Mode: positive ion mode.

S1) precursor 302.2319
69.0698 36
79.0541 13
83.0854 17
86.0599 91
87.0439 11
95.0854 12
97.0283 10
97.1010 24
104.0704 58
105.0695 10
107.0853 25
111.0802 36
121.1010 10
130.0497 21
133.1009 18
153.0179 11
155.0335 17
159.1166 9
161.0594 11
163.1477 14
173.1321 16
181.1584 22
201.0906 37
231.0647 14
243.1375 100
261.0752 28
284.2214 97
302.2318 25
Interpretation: Likely formula C16H31NO4 ([M+H]+, ion C16H32NO4+). Eluted at 302 s.
Peak formulas, by exact mass: m/z 69.0698 C5H9+ | m/z 79.0541 C6H7+ | m/z 83.0854 C6H11+ | m/z 86.0599 C4H8NO+ | m/z 87.0439 C4H7O2+ | m/z 95.0854 C7H11+ | m/z 97.0283 C5H5O2+ | m/z 97.1010 C7H13+ | m/z 104.0704 C4H10NO2+ | m/z 105.0695 C8H9+ | m/z 107.0853 C8H11+ | m/z 111.0802 C7H11O+ | m/z 121.1010 C9H13+ | m/z 130.0497 C5H8NO3+ | m/z 133.1009 C10H13+ | m/z 159.1166 C12H15+ | m/z 163.1477 C12H19+ | m/z 173.1321 C13H17+ | m/z 181.1584 C12H21O+ | m/z 284.2214 C16H30NO3+ | m/z 302.2318 C16H32NO4+ precursor

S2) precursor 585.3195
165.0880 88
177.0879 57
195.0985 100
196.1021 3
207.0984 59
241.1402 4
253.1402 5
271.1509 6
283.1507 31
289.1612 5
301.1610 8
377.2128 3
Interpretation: Unassigned. Eluted at 284 s.

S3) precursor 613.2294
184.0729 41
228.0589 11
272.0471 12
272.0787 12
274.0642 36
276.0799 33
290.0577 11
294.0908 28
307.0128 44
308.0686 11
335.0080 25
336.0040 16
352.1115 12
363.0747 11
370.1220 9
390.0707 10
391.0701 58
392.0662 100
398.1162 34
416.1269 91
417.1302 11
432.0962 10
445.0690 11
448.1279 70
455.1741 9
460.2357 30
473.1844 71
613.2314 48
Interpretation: Ranked ion formulas (unconfirmed): C36H34N2NaO6+, score 0.09. Eluted at 287 s.

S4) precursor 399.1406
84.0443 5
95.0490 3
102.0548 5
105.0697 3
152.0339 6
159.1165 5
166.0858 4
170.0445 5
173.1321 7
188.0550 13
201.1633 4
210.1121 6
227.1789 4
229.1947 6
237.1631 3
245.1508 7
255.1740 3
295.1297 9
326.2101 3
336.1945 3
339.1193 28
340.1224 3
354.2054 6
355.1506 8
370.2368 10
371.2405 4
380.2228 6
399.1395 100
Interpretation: Likely formula C20H24O7 ([M+Na]+, ion C20H24NaO7+). Eluted at 307 s.

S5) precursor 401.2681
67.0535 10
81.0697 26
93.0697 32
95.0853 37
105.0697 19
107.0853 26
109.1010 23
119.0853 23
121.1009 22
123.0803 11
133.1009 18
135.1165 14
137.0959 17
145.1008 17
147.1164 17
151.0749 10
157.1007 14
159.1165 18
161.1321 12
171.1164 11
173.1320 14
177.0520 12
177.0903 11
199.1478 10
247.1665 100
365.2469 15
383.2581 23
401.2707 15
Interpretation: The ion is C25H37O4+. Eluted at 298 s.
Peak formulas, by exact mass: m/z 67.0535 C5H7+ | m/z 81.0697 C6H9+ | m/z 93.0697 C7H9+ | m/z 95.0853 C7H11+ | m/z 105.0697 C8H9+ | m/z 107.0853 C8H11+ | m/z 109.1010 C8H13+ | m/z 119.0853 C9H11+ | m/z 121.1009 C9H13+ | m/z 123.0803 C8H11O+ | m/z 133.1009 C10H13+ | m/z 135.1165 C10H15+ | m/z 137.0959 C9H13O+ | m/z 145.1008 C11H13+ | m/z 147.1164 C11H15+ | m/z 151.0749 C9H11O2+ | m/z 157.1007 C12H13+ | m/z 159.1165 C12H15+ | m/z 161.1321 C12H17+ | m/z 171.1164 C13H15+ | m/z 173.1320 C13H17+ | m/z 177.0903 C11H13O2+ | m/z 199.1478 C15H19+ | m/z 365.2469 C25H33O2+ | m/z 383.2581 C25H35O3+ | m/z 401.2707 C25H37O4+ precursor

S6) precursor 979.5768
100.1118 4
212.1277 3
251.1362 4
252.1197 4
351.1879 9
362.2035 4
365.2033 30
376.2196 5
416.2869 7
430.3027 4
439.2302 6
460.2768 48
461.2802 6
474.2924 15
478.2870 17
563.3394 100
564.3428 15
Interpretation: Tentative composition C54H84NaO14+. Another ion of the same compound would help confirm this. Eluted at 278 s.
Peak formulas, by exact mass: m/z 460.2768 C34H36O+• | m/z 478.2870 C34H38O2+•

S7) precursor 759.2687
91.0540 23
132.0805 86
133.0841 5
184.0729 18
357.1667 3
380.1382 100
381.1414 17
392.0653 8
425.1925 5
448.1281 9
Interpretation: Tentatively Benzomalvin B, CN1C(=O)c2ccccc2-n2c(nc3ccccc3c2=O)C1=Cc1ccccc1 (C24H17N3O2, [2M+H]+). Another ion of the same compound would help confirm this. Eluted at 313 s.
Peak formulas, by exact mass: m/z 91.0540 C7H7+ | m/z 132.0805 C9H10N+ | m/z 184.0729 C9H12O4+• | m/z 380.1382 C24H18N3O2+ | m/z 448.1281 C27H18N3O4+

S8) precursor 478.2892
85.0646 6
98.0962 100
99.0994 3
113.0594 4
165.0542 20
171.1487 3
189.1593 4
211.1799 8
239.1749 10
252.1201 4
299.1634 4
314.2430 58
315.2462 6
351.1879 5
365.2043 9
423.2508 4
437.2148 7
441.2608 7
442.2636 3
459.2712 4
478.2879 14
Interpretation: Likely formula C25H39N3O6 ([M+H]+, ion C25H40N3O6+). Eluted at 280 s.
Peak formulas, by exact mass: m/z 85.0646 C5H9O+ | m/z 98.0962 C6H12N+ | m/z 113.0594 C6H9O2+ | m/z 165.0542 C9H9O3+ | m/z 211.1799 C12H23N2O+ | m/z 239.1749 C13H23N2O2+ | m/z 314.2430 C16H32N3O3+ | m/z 478.2879 C25H40N3O6+ precursor

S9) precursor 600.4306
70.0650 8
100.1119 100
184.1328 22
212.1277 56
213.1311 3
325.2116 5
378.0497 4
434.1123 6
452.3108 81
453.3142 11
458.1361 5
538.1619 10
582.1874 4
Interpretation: Likely formula C30H54N4O7 ([M+NH4]+, ion C30H58N5O7+). Eluted at 291 s.
Peak formulas, by exact mass: m/z 70.0650 C4H8N+ | m/z 100.1119 C6H14N+ | m/z 184.1328 C10H18NO2+ | m/z 212.1277 C11H18NO3+ | m/z 325.2116 C17H29N2O4+ | m/z 452.3108 C24H42N3O5+

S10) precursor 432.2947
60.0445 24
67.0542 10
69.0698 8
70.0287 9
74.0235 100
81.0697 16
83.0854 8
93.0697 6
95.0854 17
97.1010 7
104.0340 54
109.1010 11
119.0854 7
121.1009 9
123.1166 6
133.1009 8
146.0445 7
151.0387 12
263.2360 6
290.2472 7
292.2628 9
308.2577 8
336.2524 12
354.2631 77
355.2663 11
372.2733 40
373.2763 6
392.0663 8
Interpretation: [M+H]+ of C22H41NO7; probably 4-acetyloxy-2-amino-3,5,14-trihydroxyicos-6-enoic acid, CCCCCCC(O)CCCCCCC=CC(O)C(OC(C)=O)C(O)C(N)C(=O)O or a near isomer. Eluted at 301 s.
Peak formulas, by exact mass: m/z 60.0445 C2H6NO+ | m/z 67.0542 C5H7+ | m/z 69.0698 C5H9+ | m/z 70.0287 C3H4NO+ | m/z 74.0235 C2H4NO2+ | m/z 81.0697 C6H9+ | m/z 83.0854 C6H11+ | m/z 93.0697 C7H9+ | m/z 95.0854 C7H11+ | m/z 97.1010 C7H13+ | m/z 104.0340 C3H6NO3+ | m/z 109.1010 C8H13+ | m/z 119.0854 C9H11+ | m/z 121.1009 C9H13+ | m/z 123.1166 C9H15+ | m/z 133.1009 C10H13+ | m/z 146.0445 C5H8NO4+ | m/z 151.0387 C8H7O3+ | m/z 263.2360 C18H31O+ | m/z 290.2472 C19H32NO+ | m/z 292.2628 C19H34NO+ | m/z 308.2577 C19H34NO2+ | m/z 336.2524 C20H34NO3+ | m/z 354.2631 C20H36NO4+ | m/z 372.2733 C20H38NO5+
Ranked candidates for C22H41NO7 [M+H]+: Sphingofungin C, CCCCCCC(O)CCCCCCC=CC(OC(C)=O)C(O)C(O)C(N)C(=O)O (0.21) | 4-acetyloxy-2-amino-3,5,14-trihydroxyicos-6-enoic acid, CCCCCCC(O)CCCCCCC=CC(O)C(OC(C)=O)C(O)C(N)C(=O)O (0.04) | none of these (0.75)

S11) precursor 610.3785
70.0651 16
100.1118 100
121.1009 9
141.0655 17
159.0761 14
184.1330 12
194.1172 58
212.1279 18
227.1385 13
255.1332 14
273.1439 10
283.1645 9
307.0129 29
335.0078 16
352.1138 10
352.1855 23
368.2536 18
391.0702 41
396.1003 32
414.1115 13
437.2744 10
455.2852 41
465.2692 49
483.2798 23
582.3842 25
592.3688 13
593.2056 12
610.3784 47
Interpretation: Likely formula C30H51N5O8 ([M+H]+, ion C30H52N5O8+). Likely class: Peptidomimetics. A better scan would help confirm this. Eluted at 319 s.
Peak formulas, by exact mass: m/z 70.0651 C4H8N+ | m/z 100.1118 C6H14N+ | m/z 121.1009 C9H13+ | m/z 141.0655 C6H9N2O2+ | m/z 159.0761 C6H11N2O3+ | m/z 184.1330 C10H18NO2+ | m/z 194.1172 C11H16NO2+ | m/z 212.1279 C11H18NO3+ | m/z 227.1385 C11H19N2O3+ | m/z 255.1332 C12H19N2O4+ | m/z 273.1439 C12H21N2O5+ | m/z 283.1645 C14H23N2O4+ | m/z 352.1138 C15H18N3O7+ | m/z 352.1855 C17H26N3O5+ | m/z 368.2536 C19H34N3O4+ | m/z 437.2744 C22H37N4O5+ | m/z 455.2852 C22H39N4O6+ | m/z 465.2692 C23H37N4O6+ | m/z 483.2798 C23H39N4O7+ | m/z 582.3842 C29H52N5O7+ | m/z 592.3688 C30H50N5O7+ | m/z 610.3784 C30H52N5O8+ precursor

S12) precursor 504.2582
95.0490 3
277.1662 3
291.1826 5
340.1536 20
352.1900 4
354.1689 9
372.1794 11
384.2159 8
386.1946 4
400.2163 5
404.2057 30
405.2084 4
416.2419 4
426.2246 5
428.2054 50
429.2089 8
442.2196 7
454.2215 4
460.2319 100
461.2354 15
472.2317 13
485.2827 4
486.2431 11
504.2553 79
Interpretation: Mass differences fit CH4O to 472.2317. Ranked ion formulas (unconfirmed): C27H38NO8+, score 0.51. Assuming C27H38NO8+: fragments: 472.2317 C26H34NO7+, 460.2319 C25H34NO7+, 454.2215 C26H32NO6+, 428.2054 C24H30NO6+, 404.2057 C22H30NO6+, 386.1946 C22H28NO5+, 384.2159 C23H30NO4+, 372.1794 C21H26NO5+, 354.1689 C21H24NO4+, 352.1900 C22H26NO3+, 340.1536 C20H22NO4+. Eluted at 285 s.

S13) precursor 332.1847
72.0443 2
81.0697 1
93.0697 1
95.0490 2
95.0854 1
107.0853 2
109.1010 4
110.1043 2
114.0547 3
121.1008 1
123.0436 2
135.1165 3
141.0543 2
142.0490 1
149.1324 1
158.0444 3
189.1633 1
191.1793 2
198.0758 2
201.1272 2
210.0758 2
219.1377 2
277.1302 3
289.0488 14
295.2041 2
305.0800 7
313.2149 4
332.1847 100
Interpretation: Tentative composition C19H26NO4+. Eluted at 314 s.
Peak formulas, by exact mass: m/z 72.0443 C3H6NO+ | m/z 81.0697 C6H9+ | m/z 93.0697 C7H9+ | m/z 95.0490 C6H7O+ | m/z 95.0854 C7H11+ | m/z 107.0853 C8H11+ | m/z 109.1010 C8H13+ | m/z 114.0547 C5H8NO2+ | m/z 121.1008 C9H13+ | m/z 123.0436 C7H7O2+ | m/z 135.1165 C10H15+ | m/z 141.0543 C7H9O3+ | m/z 142.0490 C6H8NO3+ | m/z 149.1324 C11H17+ | m/z 158.0444 C6H8NO4+ | m/z 189.1633 C14H21+ | m/z 191.1793 C14H23+ | m/z 198.0758 C9H12NO4+ | m/z 201.1272 C14H17O+ | m/z 210.0758 C10H12NO4+ | m/z 219.1377 C14H19O2+ | m/z 277.1302 C15H19NO4+• | m/z 332.1847 C19H26NO4+ precursor

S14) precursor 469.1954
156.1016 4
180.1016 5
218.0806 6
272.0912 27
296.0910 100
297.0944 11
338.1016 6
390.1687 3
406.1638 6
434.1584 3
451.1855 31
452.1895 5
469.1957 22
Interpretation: Likely formula C25H28N2O7 ([M+H]+, ion C25H29N2O7+). Eluted at 311 s.
Peak formulas, by exact mass: m/z 180.1016 C10H14NO2+ | m/z 218.0806 C12H12NO3+ | m/z 272.0912 C15H14NO4+ | m/z 296.0910 C17H14NO4+ | m/z 338.1016 C19H16NO5+ | m/z 406.1638 C24H24NO5+ | m/z 451.1855 C25H27N2O6+ | m/z 469.1957 C25H29N2O7+ precursor

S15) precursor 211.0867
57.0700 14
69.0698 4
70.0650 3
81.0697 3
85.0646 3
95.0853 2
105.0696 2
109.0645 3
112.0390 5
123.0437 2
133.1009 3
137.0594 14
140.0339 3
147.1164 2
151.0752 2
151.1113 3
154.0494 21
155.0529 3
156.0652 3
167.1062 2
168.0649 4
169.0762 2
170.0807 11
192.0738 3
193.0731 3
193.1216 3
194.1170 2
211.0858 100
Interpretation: Tentative composition C13H11N2O+. The call may need more than this one scan. Eluted at 287 s.

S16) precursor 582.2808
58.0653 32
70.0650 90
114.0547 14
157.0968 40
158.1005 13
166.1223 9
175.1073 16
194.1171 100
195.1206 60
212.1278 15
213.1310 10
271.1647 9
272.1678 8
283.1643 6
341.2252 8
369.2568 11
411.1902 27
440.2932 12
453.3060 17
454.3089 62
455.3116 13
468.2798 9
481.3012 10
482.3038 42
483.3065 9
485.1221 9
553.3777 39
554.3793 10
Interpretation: Tentative composition C31H40N3O8+. Another ion of the same compound would help confirm this. Eluted at 310 s.
Peak formulas, by exact mass: m/z 58.0653 C3H8N+ | m/z 70.0650 C4H8N+ | m/z 114.0547 C5H8NO2+ | m/z 157.0968 C7H13N2O2+ | m/z 166.1223 C10H16NO+ | m/z 175.1073 C7H15N2O3+ | m/z 194.1171 C11H16NO2+ | m/z 212.1278 C11H18NO3+ | m/z 271.1647 C13H23N2O4+ | m/z 283.1643 C14H23N2O4+ | m/z 341.2252 C26H29+ | m/z 369.2568 C28H33+ | m/z 411.1902 C23H27N2O5+

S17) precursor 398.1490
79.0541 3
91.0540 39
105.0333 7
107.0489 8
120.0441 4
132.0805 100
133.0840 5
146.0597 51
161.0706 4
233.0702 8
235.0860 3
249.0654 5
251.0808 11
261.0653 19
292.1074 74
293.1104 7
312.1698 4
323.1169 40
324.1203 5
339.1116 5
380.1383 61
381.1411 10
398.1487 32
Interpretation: Likely benzomalvin E, CN1C(=O)c2ccccc2-n2c(nc3ccccc3c2=O)C1C(O)c1ccccc1 (C24H19N3O3, [M+H]+). Eluted at 275 s.
Peak formulas, by exact mass: m/z 91.0540 C7H7+ benzyl/tropylium | m/z 105.0333 C7H5O+ benzoyl | m/z 107.0489 C7H7O+ | m/z 120.0441 C7H6NO+ | m/z 132.0805 C9H10N+ | m/z 146.0597 C9H8NO+ | m/z 161.0706 C9H9N2O+ | m/z 233.0702 C15H9N2O+ | m/z 249.0654 C15H9N2O2+ | m/z 251.0808 C15H11N2O2+ | m/z 261.0653 C16H9N2O2+ | m/z 292.1074 C17H14N3O2+ | m/z 323.1169 C22H15N2O+ | m/z 339.1116 C22H15N2O2+ | m/z 380.1383 C24H18N3O2+ | m/z 398.1487 C24H20N3O3+ precursor
Ranked candidates for C24H19N3O3 [M+H]+: benzomalvin E, CN1C(=O)c2ccccc2-n2c(nc3ccccc3c2=O)C1C(O)c1ccccc1 (0.72) | none of these (0.28)

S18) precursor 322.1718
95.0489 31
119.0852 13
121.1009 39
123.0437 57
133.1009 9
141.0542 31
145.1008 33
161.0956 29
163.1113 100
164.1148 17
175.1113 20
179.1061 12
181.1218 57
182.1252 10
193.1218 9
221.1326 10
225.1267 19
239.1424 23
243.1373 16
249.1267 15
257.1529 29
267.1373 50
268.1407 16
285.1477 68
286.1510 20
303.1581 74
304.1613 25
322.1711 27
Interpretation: Likely formula C18H24O5 ([M+H]+, ion C18H25O5+). The selected precursor is its M+1 isotope peak. Eluted at 280 s.

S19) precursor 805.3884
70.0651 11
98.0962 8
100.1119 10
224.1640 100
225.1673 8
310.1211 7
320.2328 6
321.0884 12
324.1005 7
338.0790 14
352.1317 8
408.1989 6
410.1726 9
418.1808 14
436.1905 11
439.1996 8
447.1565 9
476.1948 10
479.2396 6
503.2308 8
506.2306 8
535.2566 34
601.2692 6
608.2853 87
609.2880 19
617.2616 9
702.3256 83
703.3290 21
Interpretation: Fragments with one fitting formula: 100.1119 C6H14N+, 98.0962 C6H12N+, 70.0651 C4H8N+. Eluted at 290 s.

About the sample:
Mass spectrometer: Q Exactive
Run type: pooled QC
Method: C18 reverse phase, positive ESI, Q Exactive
Data set: Chemical and Genetic Fungal Diversity
